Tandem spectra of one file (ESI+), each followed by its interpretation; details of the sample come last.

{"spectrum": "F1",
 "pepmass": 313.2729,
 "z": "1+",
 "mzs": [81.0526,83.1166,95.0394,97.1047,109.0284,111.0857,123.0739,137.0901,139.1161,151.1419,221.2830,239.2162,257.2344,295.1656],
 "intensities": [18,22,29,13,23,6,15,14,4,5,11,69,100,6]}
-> Ion formula C19H37O3+; adduct and structure open. A better scan would help confirm this. Some main peaks are unassigned, so the spectrum may be mixed. It comes off at 3640 s.

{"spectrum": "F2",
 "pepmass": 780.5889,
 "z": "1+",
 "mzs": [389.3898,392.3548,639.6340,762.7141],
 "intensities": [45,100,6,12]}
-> A weak lead: PE 40:3, C45H84NO8P, [M+H-H2O]+. A better scan would help confirm this. It comes off at 3643 s.

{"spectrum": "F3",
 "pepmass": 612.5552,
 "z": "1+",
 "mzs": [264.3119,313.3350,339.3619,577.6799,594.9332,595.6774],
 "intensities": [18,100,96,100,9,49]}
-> Best ion formula, uncertain: C37H74NO5+. It comes off at 3649 s.

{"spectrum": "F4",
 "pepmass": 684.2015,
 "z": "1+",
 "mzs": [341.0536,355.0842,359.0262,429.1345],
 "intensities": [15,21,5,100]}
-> Reads as siloxane background ion. A better scan would help confirm this. It comes off at 3650 s.

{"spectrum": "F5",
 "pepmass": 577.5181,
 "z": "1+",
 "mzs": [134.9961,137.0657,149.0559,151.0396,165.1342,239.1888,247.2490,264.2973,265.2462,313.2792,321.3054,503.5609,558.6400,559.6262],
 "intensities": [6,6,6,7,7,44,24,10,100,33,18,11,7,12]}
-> Ion formula C37H69O4+; adduct and structure open. A better scan would help confirm this. Some main peaks are unassigned, so the spectrum may be mixed. It comes off at 3651 s.

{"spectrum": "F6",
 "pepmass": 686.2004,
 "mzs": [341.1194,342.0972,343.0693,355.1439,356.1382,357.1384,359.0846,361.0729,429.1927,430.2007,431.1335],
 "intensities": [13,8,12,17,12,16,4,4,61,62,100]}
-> Reads as siloxane background ion. A better scan would help confirm this. It comes off at 3653 s.

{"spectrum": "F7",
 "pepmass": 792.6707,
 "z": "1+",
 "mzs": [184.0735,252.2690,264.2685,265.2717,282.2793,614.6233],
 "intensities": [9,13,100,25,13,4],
 "assignment": ["","C17H34N+","C18H34N+","","C18H36NO+","C42H80NO+ loss of C6H10O6"]}
-> A weak lead: HexCer 42:2;O2, C48H91NO8, [M+H-H2O]+. It comes off at 3653 s.

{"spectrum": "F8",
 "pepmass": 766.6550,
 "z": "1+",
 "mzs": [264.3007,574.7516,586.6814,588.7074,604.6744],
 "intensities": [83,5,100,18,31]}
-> Ion formula C46H88NO7+; adduct and structure open. A better scan would help confirm this. Some main peaks are unassigned, so the spectrum may be mixed. It comes off at 3656 s.

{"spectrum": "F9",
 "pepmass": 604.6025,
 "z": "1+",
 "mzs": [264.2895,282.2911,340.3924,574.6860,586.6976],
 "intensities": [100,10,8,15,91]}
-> Ion formula C40H78NO2+; adduct and structure open. A better scan would help confirm this. Some main peaks are unassigned, so the spectrum may be mixed. It comes off at 3660 s.

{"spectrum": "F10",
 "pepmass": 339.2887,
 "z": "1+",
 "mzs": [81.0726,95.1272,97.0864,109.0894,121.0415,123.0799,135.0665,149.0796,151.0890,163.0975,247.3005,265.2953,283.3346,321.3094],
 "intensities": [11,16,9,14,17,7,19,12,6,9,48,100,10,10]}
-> Ion formula C21H39O3+; adduct and structure open. A better scan would help confirm this. Some main peaks are unassigned, so the spectrum may be mixed. It comes off at 3660 s.

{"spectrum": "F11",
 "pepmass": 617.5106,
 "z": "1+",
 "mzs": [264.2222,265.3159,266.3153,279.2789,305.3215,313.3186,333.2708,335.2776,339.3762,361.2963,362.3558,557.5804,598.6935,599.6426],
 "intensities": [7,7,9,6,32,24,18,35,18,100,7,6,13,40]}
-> Ion formula C37H70NaO5+; adduct and structure open. This ion alone may not settle the call. It comes off at 3663 s.

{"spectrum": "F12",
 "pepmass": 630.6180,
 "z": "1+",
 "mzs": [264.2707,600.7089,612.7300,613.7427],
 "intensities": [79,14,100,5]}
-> Best ion formula, uncertain: C42H80NO2+. Some main peaks are unassigned, so the spectrum may be mixed. It comes off at 3664 s.

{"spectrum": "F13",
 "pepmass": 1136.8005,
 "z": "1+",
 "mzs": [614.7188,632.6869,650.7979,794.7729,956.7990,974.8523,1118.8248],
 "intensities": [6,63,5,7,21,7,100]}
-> Best ion formula, uncertain: C60H114NO18+. This ion alone may not settle the call. Some main peaks are unassigned, so the spectrum may be mixed. It comes off at 3667 s.

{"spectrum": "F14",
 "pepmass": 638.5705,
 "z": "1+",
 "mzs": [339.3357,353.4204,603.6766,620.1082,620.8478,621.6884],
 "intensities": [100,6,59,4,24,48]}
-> Best ion formula, uncertain: C39H76NO5+. A better scan would help confirm this. Some main peaks are unassigned, so the spectrum may be mixed. It comes off at 3674 s.

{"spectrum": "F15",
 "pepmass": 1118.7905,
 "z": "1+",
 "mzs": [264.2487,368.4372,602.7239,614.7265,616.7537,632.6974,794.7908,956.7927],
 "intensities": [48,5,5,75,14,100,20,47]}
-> Ion formula C60H112NO17+; adduct and structure open. A better scan would help confirm this. It comes off at 3675 s.

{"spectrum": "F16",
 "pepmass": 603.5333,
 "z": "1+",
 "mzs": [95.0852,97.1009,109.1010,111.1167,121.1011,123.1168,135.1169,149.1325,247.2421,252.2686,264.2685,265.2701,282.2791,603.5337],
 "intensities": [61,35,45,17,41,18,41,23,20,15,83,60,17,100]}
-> Low-mass fragments fit 149.1325 C11H17+, 135.1169 C10H15+, 123.1168 C9H15+, 121.1011 C9H13+, 111.1167 C8H15+, 109.1010 C8H13+, 97.1009 C7H13+, 95.0852 C7H11+. No formula scored well. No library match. It comes off at 3675 s.

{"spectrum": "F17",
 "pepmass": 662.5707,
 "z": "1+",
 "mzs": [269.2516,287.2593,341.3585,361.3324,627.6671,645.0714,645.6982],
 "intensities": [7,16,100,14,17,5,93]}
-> Ion formula C41H76NO5+; adduct and structure open. A better scan would help confirm this. Some main peaks are unassigned, so the spectrum may be mixed. It comes off at 3678 s.

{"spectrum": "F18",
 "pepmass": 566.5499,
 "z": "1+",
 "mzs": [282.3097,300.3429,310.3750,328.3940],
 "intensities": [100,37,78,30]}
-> Best ion formula, uncertain: C36H72NO3+. Some main peaks are unassigned, so the spectrum may be mixed. It comes off at 3680 s.

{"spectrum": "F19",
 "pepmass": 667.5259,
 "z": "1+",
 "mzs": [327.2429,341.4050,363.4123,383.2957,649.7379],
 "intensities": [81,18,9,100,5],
 "assignment": ["","","","C26H39O2+",""]}
-> Best ion formula, uncertain: C41H72NaO5+. This ion alone may not settle the call. It comes off at 3684 s.

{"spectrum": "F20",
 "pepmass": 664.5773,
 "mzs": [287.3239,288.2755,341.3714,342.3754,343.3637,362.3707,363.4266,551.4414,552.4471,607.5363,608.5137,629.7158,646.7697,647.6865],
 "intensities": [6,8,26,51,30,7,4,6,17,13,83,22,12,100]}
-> Best ion formula, uncertain: C41H76NO5+. The selected precursor is its M+2 isotope peak. It comes off at 3685 s.

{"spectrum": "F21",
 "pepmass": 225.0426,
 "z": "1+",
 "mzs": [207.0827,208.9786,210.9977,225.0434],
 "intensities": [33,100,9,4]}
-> Reads as siloxane background ion. A better scan would help confirm this. It comes off at 3694 s.

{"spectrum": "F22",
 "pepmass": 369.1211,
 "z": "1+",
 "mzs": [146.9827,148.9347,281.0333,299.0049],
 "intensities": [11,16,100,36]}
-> Reads as siloxane background ion. A better scan would help confirm this. It comes off at 3697 s.

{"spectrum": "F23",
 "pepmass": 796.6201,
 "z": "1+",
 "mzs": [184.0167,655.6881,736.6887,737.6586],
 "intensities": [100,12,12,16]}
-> Best ion formula, uncertain: C46H87NO7P+. It comes off at 3705 s.

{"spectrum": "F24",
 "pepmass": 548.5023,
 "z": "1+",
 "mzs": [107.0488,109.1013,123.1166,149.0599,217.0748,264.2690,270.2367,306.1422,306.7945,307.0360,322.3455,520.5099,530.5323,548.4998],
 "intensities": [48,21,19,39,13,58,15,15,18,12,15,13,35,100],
 "assignment": ["C7H7O+","C8H13+","C9H15+","C9H9O2+","","C18H34N+","","","","","C22H44N+","C34H66NO2+ loss of CO","","C35H66NO3+ precursor"]}
-> Best ion formula, uncertain: C35H66NO3+. A better scan would help confirm this. It comes off at 3716 s.
Ranked candidates for C35H62O3 [M+NH4]+: Irganox 1076, CCCCCCCCCCCCCCCCCCOC(=O)CCc1cc(C(C)(C)C)c(O)c(C(C)(C)C)c1: 12% | hexacosyl 3-(4-hydroxyphenyl)propanoate, CCCCCCCCCCCCCCCCCCCCCCCCCCOC(=O)CCc1ccc(O)cc1: 7% | 3-(4-hydroxyphenyl)propyl hexacosanoate, CCCCCCCCCCCCCCCCCCCCCCCCCC(=O)OCCCc1ccc(O)cc1: 3% | other: 78%

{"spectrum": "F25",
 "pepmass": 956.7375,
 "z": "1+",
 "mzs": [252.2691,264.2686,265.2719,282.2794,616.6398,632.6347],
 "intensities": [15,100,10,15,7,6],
 "assignment": ["C17H34N+","C18H34N+","","C18H36NO+","C42H82NO+","C42H82NO2+"]}
-> A weak lead: Hex2Cer 42:1;O2, C54H103NO13, [M+H-H2O]+. It comes off at 3725 s.

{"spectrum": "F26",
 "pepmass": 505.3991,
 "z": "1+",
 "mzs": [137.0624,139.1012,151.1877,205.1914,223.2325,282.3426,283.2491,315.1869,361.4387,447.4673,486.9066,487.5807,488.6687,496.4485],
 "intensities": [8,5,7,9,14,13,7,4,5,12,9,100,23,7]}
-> Best ion formula, uncertain: C30H53N2O4+. A better scan would help confirm this. Some main peaks are unassigned, so the spectrum may be mixed. It comes off at 3736 s.

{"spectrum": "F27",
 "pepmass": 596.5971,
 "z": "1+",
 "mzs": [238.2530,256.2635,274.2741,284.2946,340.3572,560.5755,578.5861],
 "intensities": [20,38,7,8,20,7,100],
 "assignment": ["C16H32N+","C16H34NO+","C16H36NO2+","C18H38NO+","C22H46NO+","C38H74NO+ loss of 2 H2O","C38H76NO2+ loss of H2O"]}
-> Probably Cer 38:0;O2, C38H77NO3, as [M+H]+. It comes off at 3738 s.

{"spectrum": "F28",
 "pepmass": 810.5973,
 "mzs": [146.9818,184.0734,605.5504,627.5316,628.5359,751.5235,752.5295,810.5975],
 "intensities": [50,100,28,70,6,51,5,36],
 "assignment": ["C2H5NaO4P+","","C39H73O4+","","","C41H77NaO8P+ loss of C3H9N","","C44H86NNaO8P+ precursor"]}
-> Ion formula C44H86NNaO8P+; adduct and structure open. A better scan would help confirm this. It comes off at 3741 s.

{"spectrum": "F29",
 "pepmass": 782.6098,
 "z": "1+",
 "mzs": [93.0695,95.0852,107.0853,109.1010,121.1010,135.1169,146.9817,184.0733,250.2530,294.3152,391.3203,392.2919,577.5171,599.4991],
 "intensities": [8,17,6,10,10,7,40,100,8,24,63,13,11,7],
 "assignment": ["C7H9+","C7H11+","C8H11+","C8H13+","C9H13+","C10H15+","","C5H15NO4P+","C17H32N+","C20H40N+","C25H43O3+","C20H43NO4P+","C37H69O4+",""]}
-> Best ion formula, uncertain: C45H85NO7P+. It comes off at 3745 s.

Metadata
Species: Homo sapiens
Acquired on: LTQ Orbitrap Velos
Sample: time: 12 h; treatment: icMERS-CoV infection; method: lipidomics LC-MS/MS, positive mode, HSS T3, LTQ Orbitrap Velos; material: primary lung fibroblasts
Dataset: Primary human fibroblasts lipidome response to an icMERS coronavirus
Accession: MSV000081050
